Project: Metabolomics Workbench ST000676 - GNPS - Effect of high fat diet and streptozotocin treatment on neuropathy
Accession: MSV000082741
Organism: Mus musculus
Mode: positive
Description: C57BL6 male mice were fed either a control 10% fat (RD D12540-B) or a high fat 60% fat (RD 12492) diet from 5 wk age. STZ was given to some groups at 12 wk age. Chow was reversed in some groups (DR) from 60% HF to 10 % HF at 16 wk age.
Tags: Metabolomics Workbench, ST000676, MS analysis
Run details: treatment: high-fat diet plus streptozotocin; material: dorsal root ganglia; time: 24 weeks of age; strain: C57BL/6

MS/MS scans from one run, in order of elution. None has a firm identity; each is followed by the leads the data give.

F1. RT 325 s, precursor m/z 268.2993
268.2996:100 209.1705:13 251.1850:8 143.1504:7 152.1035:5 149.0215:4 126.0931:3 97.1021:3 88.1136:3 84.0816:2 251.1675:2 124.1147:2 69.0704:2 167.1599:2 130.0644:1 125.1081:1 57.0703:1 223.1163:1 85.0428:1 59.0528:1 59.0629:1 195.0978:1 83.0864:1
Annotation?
Ion formula probably C18H38N+. The call may need more than this one scan.

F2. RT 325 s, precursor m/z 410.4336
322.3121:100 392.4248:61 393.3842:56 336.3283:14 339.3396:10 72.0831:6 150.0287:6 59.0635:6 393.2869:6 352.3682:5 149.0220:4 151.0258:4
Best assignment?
Ion formula probably C27H56NO+. This scan alone may not settle the call.

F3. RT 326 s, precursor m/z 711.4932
652.4661:100[C41H64O6+•] 528.4763:63[C35H62NO2+] 312.3645:6[C21H46N+] 59.0624:5
What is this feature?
Ion formula probably C42H67N2O7+. This ion alone may not settle the call.

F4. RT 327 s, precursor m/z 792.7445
312.3621:100[C21H46N+] 792.7432:29[C50H98NO5+ (precursor)] 385.2725:12 607.5533:8 734.5744:4
What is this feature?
Ion formula probably C50H98NO5+. This scan alone may not settle the call.

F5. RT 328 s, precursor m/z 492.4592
475.4379:100[C28H59O5+] 102.1282:51 447.3445:11 283.3052:8 341.3349:8 340.3979:7 85.1029:6 225.2587:5[C16H33+] 149.0224:5 312.3703:4
Best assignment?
Ion formula probably C28H62NO5+.

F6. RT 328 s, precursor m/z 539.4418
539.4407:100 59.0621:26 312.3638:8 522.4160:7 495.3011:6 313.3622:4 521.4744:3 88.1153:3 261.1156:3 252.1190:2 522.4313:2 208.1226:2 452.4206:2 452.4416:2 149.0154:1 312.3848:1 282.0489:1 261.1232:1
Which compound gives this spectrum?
The ion is C31H59N2O5+. This ion alone may not settle the call.

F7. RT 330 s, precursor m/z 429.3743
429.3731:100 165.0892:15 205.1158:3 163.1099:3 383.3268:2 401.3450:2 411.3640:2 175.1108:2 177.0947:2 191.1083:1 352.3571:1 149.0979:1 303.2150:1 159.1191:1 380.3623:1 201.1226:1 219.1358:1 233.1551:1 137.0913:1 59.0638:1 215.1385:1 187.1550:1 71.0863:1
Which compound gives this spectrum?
The ion is C29H49O2+. This scan alone may not settle the call.

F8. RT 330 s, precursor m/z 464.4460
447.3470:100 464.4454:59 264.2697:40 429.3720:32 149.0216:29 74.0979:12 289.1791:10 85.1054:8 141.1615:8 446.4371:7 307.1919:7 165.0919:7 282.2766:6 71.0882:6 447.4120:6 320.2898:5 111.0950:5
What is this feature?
The ion is C30H58NO2+. This ion alone may not settle the call. Much of the strong signal is not assigned to this ion.
